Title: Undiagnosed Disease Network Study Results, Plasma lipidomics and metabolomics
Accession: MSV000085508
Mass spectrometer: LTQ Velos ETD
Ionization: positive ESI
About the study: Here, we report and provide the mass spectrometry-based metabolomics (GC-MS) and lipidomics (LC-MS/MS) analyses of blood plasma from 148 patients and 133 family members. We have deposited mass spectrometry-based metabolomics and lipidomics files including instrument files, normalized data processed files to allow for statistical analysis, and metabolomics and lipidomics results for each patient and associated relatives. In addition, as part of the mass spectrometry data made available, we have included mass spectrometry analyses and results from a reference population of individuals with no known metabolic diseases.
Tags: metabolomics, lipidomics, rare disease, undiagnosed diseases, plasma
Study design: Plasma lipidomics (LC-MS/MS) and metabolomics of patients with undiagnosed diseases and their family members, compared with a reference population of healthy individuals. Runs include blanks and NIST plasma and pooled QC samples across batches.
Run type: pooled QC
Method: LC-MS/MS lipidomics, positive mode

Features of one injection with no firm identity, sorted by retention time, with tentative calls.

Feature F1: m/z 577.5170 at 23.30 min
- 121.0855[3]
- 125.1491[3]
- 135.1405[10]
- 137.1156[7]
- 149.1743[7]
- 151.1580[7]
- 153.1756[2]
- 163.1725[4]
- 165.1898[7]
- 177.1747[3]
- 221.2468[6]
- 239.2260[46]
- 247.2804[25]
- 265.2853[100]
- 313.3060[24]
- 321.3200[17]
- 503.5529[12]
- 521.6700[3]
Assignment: Ion formula C37H69O4+; adduct and structure open. This scan alone may not settle the call.

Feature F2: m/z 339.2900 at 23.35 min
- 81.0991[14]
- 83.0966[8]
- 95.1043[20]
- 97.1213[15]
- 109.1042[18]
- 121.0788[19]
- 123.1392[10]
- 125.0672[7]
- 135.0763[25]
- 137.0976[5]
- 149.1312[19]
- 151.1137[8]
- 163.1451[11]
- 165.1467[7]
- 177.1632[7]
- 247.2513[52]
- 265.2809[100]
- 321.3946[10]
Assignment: Best ion formula, uncertain: C21H39O3+. This scan alone may not settle the call. Much of the strong signal is not assigned to this ion.

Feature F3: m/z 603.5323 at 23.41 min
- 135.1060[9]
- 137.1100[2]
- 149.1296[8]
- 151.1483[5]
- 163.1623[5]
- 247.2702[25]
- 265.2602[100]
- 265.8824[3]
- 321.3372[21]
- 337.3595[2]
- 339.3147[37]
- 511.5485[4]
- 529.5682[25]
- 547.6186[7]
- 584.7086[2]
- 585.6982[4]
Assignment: Best ion formula, uncertain: C39H71O4+.

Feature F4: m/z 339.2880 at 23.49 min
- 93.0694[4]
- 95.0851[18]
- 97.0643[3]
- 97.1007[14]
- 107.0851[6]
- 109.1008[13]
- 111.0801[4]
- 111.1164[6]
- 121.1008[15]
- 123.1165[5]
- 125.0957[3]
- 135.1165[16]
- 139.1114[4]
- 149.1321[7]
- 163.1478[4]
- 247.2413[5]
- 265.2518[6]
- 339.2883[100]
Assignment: C21H39O3+; most likely C21H40O4 as [M+H-H2O]+. No structure assigned.
Annotated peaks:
93.0694 C7H9+
95.0851 C7H11+
97.0643 C6H9O+
97.1007 C7H13+
107.0851 C8H11+
109.1008 C8H13+
111.0801 C7H11O+
111.1164 C8H15+
121.1008 C9H13+
123.1165 C9H15+
125.0957 C8H13O+
135.1165 C10H15+
139.1114 C9H15O+
149.1321 C11H17+
163.1478 C12H19+
247.2413 C18H31+ (C3H8O3 lost)
265.2518 C18H33O+ (C3H6O2 lost)
339.2883 C21H39O3+ precursor

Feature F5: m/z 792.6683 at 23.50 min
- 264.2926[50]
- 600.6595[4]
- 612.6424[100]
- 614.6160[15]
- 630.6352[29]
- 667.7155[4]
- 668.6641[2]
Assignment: Likely the lipid HexCer 42:2;O2 (C48H91NO8, [M+H-H2O]+). This scan alone may not settle the call.
Annotated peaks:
612.6424 C43H82N+

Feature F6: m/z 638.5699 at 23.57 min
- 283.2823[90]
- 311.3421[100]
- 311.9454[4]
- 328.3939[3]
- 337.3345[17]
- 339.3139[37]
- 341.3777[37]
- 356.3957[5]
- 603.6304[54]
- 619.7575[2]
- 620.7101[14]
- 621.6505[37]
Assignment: Best ion formula, uncertain: C39H76NO5+. This scan alone may not settle the call. Much of the strong signal is not assigned to this ion.

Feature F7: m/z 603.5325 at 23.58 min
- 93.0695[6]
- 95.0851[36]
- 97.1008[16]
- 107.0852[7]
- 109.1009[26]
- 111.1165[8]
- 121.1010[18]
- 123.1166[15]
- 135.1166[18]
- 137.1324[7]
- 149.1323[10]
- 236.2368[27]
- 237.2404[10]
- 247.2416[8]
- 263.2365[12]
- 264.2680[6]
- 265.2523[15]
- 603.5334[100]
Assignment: C39H71O4+; most likely C39H72O5 as [M+H-H2O]+. No structure assigned. Class: Glycerolipids.
Annotated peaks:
93.0695 C7H9+
95.0851 C7H11+
97.1008 C7H13+
107.0852 C8H11+
109.1009 C8H13+
111.1165 C8H15+
121.1010 C9H13+
123.1166 C9H15+
135.1166 C10H15+
137.1324 C10H17+
149.1323 C11H17+
247.2416 C18H31+
263.2365 C18H31O+
265.2523 C18H33O+
603.5334 C39H71O4+ precursor

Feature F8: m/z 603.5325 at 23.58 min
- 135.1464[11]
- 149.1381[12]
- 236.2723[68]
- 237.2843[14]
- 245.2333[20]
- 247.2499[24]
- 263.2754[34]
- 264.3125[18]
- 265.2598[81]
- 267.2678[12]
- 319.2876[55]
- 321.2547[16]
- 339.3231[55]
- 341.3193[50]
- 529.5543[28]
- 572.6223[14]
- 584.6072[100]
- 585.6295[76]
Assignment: Best ion formula, uncertain: C39H71O4+.

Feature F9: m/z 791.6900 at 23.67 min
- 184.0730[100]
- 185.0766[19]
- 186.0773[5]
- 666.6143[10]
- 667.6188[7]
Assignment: A weak lead: PE-Cer 43:0;O2, C45H93N2O6P, [M+H]+. What was isolated is the M+2 isotope of that ion.

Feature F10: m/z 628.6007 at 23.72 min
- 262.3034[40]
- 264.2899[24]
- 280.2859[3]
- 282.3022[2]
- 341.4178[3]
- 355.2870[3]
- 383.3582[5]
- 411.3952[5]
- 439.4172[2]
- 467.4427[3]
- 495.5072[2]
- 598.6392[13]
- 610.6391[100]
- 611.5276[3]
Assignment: Ion formula C42H78NO2+; adduct and structure open. This scan alone may not settle the call. Much of the strong signal is not assigned to this ion.

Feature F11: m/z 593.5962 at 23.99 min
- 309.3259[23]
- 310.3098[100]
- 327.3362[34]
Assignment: [M+H]+ of C38H76N2O2; probably CCCCCCCCCCCCCCCCCC(=O)NCCNC(=O)CCCCCCCCCCCCCCCCC or a near isomer. Class: Fatty Acyls.
Structure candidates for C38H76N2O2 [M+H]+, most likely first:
CCCCCCCCCCCCCCCCCC(=O)NCCNC(=O)CCCCCCCCCCCCCCCCC: 75%
other: 25%
Annotated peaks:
309.3259 C20H41N2+
310.3098 C20H40NO+
327.3362 C20H43N2O+

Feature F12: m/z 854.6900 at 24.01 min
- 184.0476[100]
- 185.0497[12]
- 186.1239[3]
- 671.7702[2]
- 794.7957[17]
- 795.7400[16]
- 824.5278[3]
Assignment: Best ion formula, uncertain: C50H95NO7P+. What was isolated is the M+2 isotope of that ion.

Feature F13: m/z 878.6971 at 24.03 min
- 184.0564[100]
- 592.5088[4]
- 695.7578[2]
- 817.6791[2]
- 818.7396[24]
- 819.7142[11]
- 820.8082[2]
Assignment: Best ion formula, uncertain: C52H97NO7P+. This scan alone may not settle the call.

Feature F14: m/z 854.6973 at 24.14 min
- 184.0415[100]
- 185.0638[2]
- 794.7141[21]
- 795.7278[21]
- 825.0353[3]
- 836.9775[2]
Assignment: Best ion formula, uncertain: C50H97NO7P+. This scan alone may not settle the call. Much of the strong signal is not assigned to this ion.

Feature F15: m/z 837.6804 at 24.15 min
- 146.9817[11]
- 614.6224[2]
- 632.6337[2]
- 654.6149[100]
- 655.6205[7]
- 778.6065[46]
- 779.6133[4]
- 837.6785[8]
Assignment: Likely the lipid SM 42:1;O2 (C47H95N2O6P, [M+Na]+).
Annotated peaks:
146.9817 C2H5NaO4P+
778.6065 C44H86NNaO6P+ (C3H9N lost)
837.6785 C47H95N2NaO6P+ precursor
